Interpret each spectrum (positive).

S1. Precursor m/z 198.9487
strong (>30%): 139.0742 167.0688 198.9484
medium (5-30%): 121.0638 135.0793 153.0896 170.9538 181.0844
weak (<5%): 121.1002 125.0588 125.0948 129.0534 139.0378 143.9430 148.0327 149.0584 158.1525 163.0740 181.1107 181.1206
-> Losses from the precursor: CO to 170.9538. Formula: undetermined. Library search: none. RT 3.8 min.

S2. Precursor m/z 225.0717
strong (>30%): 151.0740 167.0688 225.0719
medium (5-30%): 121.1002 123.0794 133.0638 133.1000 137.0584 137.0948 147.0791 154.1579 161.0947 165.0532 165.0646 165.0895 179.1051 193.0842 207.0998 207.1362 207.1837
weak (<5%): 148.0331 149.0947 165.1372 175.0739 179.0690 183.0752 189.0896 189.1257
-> Tentative composition C9H14NaO5+. The call may need more than this one scan. RT 3.8 min.
Peak assignments: 123.0794: C8H11O+; 133.0638: C9H9O+ (loss of H5NaO4); 137.0584: C8H9O2+ (loss of CH5NaO3); 151.0740: C9H11O2+ (loss of H3NaO3); 165.0532: C9H9O3+ (loss of H5NaO2); 167.0688: C9H11O3+ (loss of H3NaO2); 225.0719: precursor

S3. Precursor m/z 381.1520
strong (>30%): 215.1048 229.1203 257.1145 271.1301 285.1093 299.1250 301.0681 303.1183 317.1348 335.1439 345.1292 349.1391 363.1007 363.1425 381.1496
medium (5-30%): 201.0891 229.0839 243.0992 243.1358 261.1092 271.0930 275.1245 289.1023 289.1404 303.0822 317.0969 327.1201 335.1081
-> Likely formula C19H24O8 ([M+H]+, ion C19H25O8+). RT 3.9 min.
Peak assignments: 201.0891: C13H13O2+; 215.1048: C14H15O2+; 229.0839: C14H13O3+; 229.1203: C15H17O2+; 243.0992: C15H15O3+; 243.1358: C16H19O2+; 257.1145: C16H17O3+; 261.1092: C15H17O4+; 271.1301: C17H19O3+; 275.1245: C16H19O4+; 285.1093: C17H17O4+ (loss of C2H8O4); 289.1404: C17H21O4+ (loss of C2H4O4); 299.1250: C18H19O4+ (loss of CH6O4); 301.0681: C16H13O6+ (loss of C3H12O2); 317.1348: C18H21O5+ (loss of CH2O2 + H2O); 327.1201: C19H19O5+ (loss of 3 H2O); 345.1292: C19H21O6+ (loss of 2 H2O); 381.1496: precursor

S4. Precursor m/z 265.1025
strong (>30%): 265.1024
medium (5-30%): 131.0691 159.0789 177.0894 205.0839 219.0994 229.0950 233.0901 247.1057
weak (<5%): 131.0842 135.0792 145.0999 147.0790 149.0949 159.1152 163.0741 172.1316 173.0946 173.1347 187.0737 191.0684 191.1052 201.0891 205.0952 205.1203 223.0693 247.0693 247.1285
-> Composition C12H18NaO5+; not identified further. This ion alone may not settle the call. RT 3.9 min.

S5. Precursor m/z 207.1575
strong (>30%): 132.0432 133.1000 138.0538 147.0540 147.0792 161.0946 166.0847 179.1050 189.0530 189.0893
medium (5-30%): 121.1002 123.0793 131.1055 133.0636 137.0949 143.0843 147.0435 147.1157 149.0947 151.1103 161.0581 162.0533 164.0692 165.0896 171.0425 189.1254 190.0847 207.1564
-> Tentative composition C10H23O4+. The call may need more than this one scan. Much of the strong signal is not assigned to this ion. RT 3.9 min.

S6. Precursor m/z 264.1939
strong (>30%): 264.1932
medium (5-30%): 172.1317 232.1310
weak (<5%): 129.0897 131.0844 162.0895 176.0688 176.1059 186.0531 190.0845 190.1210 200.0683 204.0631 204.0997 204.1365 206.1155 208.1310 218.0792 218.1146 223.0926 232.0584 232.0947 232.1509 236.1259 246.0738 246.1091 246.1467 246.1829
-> Tentative composition C16H26NO2+. RT 3.9 min.

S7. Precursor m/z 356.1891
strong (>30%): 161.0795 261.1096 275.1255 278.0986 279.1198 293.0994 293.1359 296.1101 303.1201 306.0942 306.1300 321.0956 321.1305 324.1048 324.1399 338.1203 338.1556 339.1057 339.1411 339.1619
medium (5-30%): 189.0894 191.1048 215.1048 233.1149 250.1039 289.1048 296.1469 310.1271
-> Losses from the precursor: NH3 to 339.1619. Small ions: 161.0795 C7H13O4+. Formula: undetermined. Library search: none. RT 3.9 min.

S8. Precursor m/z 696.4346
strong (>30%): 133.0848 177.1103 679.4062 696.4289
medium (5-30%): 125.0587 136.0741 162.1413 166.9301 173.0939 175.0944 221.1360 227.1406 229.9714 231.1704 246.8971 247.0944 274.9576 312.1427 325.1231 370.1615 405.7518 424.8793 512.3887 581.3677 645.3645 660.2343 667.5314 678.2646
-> Tentative composition C30H66NO16+. Likely class: Organooxygen compounds. This scan alone may not settle the call. RT 3.9 min.
Peak assignments: 125.0587: C7H9O2+; 133.0848: C6H13O3+; 173.0939: C12H13O+; 175.0944: C8H15O4+; 177.1103: C8H17O4+; 221.1360: C10H21O5+; 227.1406: C16H19O+; 247.0944: C14H15O4+; 370.1615: C21H24NO5+; 512.3887: C29H54NO6+; 679.4062: C30H63O16+ (loss of NH3); 696.4289: precursor

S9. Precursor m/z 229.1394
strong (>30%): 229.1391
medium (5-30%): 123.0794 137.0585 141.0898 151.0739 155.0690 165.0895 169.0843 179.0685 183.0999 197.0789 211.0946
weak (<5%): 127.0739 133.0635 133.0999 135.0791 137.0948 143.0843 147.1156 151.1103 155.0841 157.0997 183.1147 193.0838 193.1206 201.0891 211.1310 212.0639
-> Small ions: 155.0690 C8H11O3+. Formula: undetermined. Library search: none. RT 4.0 min.

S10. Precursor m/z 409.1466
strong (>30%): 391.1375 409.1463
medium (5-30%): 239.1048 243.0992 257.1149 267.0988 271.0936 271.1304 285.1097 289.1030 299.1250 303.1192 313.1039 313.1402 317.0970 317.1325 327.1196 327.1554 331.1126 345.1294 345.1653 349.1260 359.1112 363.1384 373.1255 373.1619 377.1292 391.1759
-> Composition C20H25O9+; not identified further. RT 4.0 min.
Peak assignments: 239.1048: C16H15O2+; 243.0992: C15H15O3+; 257.1149: C16H17O3+; 267.0988: C17H15O3+; 271.0936: C16H15O4+; 271.1304: C17H19O3+; 285.1097: C17H17O4+; 299.1250: C18H19O4+; 303.1192: C17H19O5+; 313.1039: C18H17O5+ (loss of C2H8O4); 313.1402: C19H21O4+ (loss of CH4O5); 327.1196: C19H19O5+ (loss of CH6O4); 345.1294: C19H21O6+ (loss of CH2O2 + H2O); 349.1260: C18H21O7+ (loss of C2H4O2); 373.1255: C20H21O7+ (loss of 2 H2O); 409.1463: precursor

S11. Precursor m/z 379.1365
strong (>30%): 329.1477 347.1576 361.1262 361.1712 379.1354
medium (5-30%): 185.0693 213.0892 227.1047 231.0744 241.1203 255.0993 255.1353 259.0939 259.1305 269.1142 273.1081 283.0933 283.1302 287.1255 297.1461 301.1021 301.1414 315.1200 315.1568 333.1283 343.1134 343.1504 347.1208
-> Tentative composition C19H23O8+. RT 4.1 min.

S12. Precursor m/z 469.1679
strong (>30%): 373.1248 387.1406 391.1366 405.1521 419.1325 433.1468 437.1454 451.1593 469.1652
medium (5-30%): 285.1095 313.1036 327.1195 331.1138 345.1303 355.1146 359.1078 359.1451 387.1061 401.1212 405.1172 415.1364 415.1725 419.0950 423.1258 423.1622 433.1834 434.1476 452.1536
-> Tentative composition C22H29O11+. RT 4.1 min.

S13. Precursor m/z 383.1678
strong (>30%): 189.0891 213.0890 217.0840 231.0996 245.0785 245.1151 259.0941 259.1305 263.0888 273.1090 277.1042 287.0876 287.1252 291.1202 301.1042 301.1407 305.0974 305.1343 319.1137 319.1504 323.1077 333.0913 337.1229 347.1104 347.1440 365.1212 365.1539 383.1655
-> Tentative composition C19H27O8+. RT 4.1 min.
Peak assignments: 189.0891: C12H13O2+; 217.0840: C13H13O3+; 231.0996: C14H15O3+; 245.1151: C15H17O3+; 259.1305: C16H19O3+; 263.0888: C14H15O5+; 273.1090: C16H17O4+; 277.1042: C15H17O5+; 287.1252: C17H19O4+ (loss of C2H8O4); 291.1202: C16H19O5+ (loss of C3H8O3); 301.1042: C17H17O5+ (loss of C2H10O3); 301.1407: C18H21O4+ (loss of CH6O4); 319.1504: C18H23O5+ (loss of CH2O2 + H2O); 383.1655: precursor

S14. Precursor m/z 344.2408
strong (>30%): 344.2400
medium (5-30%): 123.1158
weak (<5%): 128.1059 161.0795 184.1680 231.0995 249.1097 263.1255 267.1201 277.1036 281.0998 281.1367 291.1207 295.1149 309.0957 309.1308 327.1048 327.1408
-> Tentative composition C18H34NO5+. RT 4.1 min.
Peak assignments: 123.1158: C9H15+; 128.1059: C7H14NO+; 161.0795: C7H13O4+; 184.1680: C11H22NO+; 344.2400: precursor

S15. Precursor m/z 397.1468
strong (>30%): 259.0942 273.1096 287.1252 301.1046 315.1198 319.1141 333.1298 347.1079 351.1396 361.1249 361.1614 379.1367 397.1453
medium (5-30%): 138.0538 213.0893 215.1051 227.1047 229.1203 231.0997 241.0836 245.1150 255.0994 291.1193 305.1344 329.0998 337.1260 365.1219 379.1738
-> Likely formula C19H24O9 ([M+H]+, ion C19H25O9+). RT 4.1 min.
Peak assignments: 213.0893: C14H13O2+; 215.1051: C14H15O2+; 227.1047: C15H15O2+; 229.1203: C15H17O2+; 231.0997: C14H15O3+; 245.1150: C15H17O3+; 255.0994: C16H15O3+; 259.0942: C15H15O4+; 273.1096: C16H17O4+; 287.1252: C17H19O4+; 291.1193: C16H19O5+; 301.1046: C17H17O5+ (loss of C2H8O4); 315.1198: C18H19O5+ (loss of CH6O4); 319.1141: C17H19O6+ (loss of C2H6O3); 329.0998: C18H17O6+ (loss of CH8O3); 333.1298: C18H21O6+ (loss of CH2O2 + H2O); 337.1260: C17H21O7+ (loss of C2H4O2); 361.1249: C19H21O7+ (loss of 2 H2O); 397.1453: precursor

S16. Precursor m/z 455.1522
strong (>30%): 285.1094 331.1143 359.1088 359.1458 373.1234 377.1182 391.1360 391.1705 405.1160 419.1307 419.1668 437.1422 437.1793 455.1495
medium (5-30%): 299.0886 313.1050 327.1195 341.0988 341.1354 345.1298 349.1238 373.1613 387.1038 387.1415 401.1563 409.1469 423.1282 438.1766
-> Likely formula C21H26O11 ([M+H]+, ion C21H27O11+). RT 4.2 min.
Peak assignments: 285.1094: C17H17O4+; 313.1050: C18H17O5+; 327.1195: C19H19O5+; 331.1143: C18H19O6+; 341.0988: C19H17O6+; 341.1354: C20H21O5+; 345.1298: C19H21O6+; 359.1088: C19H19O7+ (loss of C2H8O4); 359.1458: C20H23O6+ (loss of CH4O5); 387.1038: C20H19O8+ (loss of CH8O3); 391.1360: C20H23O8+ (loss of CH2O2 + H2O); 409.1469: C20H25O9+ (loss of CH2O2); 419.1307: C21H23O9+ (loss of 2 H2O); 455.1495: precursor

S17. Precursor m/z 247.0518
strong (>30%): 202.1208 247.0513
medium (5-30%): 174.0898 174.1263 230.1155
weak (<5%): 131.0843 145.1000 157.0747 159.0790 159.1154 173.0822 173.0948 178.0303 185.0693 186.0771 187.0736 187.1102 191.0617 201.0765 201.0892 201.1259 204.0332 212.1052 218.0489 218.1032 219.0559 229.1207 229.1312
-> Small ions: 157.0747 C10H9N2+. Formula: undetermined. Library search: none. RT 4.2 min.

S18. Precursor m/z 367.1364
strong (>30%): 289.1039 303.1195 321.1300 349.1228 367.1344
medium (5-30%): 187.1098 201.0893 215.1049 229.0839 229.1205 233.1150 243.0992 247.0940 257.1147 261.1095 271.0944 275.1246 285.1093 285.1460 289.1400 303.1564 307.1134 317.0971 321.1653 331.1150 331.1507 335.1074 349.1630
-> Likely formula C18H22O8 ([M+H]+, ion C18H23O8+). RT 4.2 min.
Peak assignments: 187.1098: C13H15O+; 201.0893: C13H13O2+; 215.1049: C14H15O2+; 229.0839: C14H13O3+; 229.1205: C15H17O2+; 233.1150: C14H17O3+; 243.0992: C15H15O3+; 247.0940: C14H15O4+; 257.1147: C16H17O3+; 261.1095: C15H17O4+; 271.0944: C16H15O4+ (loss of C2H8O4); 275.1246: C16H19O4+ (loss of C2H4O4); 285.1093: C17H17O4+ (loss of CH6O4); 289.1039: C16H17O5+ (loss of C2H6O3); 289.1400: C17H21O4+ (loss of CH2O4); 303.1195: C17H19O5+ (loss of CH2O2 + H2O); 321.1300: C17H21O6+ (loss of CH2O2); 331.1150: C18H19O6+ (loss of 2 H2O); 367.1344: precursor

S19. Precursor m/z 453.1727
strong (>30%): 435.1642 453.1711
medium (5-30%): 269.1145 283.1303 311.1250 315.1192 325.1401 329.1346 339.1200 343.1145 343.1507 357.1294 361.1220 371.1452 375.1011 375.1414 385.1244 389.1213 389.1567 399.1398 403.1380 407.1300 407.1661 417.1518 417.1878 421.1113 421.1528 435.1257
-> Likely formula C22H28O10 ([M+H]+, ion C22H29O10+). RT 4.2 min.
Peak assignments: 269.1145: C17H17O3+; 283.1303: C18H19O3+; 311.1250: C19H19O4+; 315.1192: C18H19O5+; 325.1401: C20H21O4+; 329.1346: C19H21O5+; 339.1200: C20H19O5+; 343.1145: C19H19O6+; 343.1507: C20H23O5+; 357.1294: C20H21O6+ (loss of C2H8O4); 371.1452: C21H23O6+ (loss of CH6O4); 375.1414: C20H23O7+ (loss of C2H6O3); 385.1244: C21H21O7+ (loss of CH8O3); 389.1567: C21H25O7+ (loss of CH2O2 + H2O); 399.1398: C22H23O7+ (loss of 3 H2O); 407.1300: C20H23O9+ (loss of C2H6O); 407.1661: C21H27O8+ (loss of CH2O2); 417.1518: C22H25O8+ (loss of 2 H2O); 453.1711: precursor

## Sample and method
Acquired on: Orbitrap Fusion
Preparation in this study: Positive mode LC-MS/MS on an Orbitrap Fusion; MS2 acquisition.
Study design: Interlaboratory comparison of LC-MS profiling of marine dissolved organic matter and algal extracts. Samples include algal extract alone, a marine DOM matrix, and mixtures of algal extract with the matrix at different proportions.
Method: positive mode, MS2, Orbitrap Fusion
Title: DOM Interlab-LCMS 2021 - lab20
Repository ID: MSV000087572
